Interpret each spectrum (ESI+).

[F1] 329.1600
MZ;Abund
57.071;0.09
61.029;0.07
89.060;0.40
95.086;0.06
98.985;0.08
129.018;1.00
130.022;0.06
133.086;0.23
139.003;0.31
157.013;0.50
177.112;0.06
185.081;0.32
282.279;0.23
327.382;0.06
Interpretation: C16H25O7+; most likely C16H24O7 as [M+H]+. No structure assigned. (p = 0.79). Retention 662 s.
Peak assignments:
185.081 C9H13O4+
177.112 C8H17O4+
157.013 C6H5O5+
133.086 C6H13O3+
129.018 C5H5O4+
95.086 C7H11+
89.060 C4H9O2+
61.029 C2H5O2+
57.071 C4H9+

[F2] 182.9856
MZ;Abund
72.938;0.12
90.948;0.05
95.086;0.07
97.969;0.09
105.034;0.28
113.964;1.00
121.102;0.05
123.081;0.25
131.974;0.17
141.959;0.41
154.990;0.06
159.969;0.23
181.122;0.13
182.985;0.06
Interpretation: Likely inorganic or metal-containing ion. (p = 0.80). Retention 663 s.

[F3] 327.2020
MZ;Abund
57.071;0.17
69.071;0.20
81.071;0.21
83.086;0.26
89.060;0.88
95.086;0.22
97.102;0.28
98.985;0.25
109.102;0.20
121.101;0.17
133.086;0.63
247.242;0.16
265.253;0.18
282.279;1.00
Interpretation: Best ion formula, uncertain: C14H31O8+. (p = 0.55). Retention 666 s.
Peak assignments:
133.086 C6H13O3+
121.101 C9H13+
109.102 C8H13+
97.102 C7H13+
95.086 C7H11+
89.060 C4H9O2+
83.086 C6H11+
81.071 C6H9+
69.071 C5H9+
57.071 C4H9+

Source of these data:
Acquired on: Q Exactive HF-X
Study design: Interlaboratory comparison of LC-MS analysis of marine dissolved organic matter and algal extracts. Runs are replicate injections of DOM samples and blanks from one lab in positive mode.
Run type: blank
Method: positive mode, MS2, Q Exactive HF-X
Data set: DOM Interlab-LCMS 2021 - lab 18
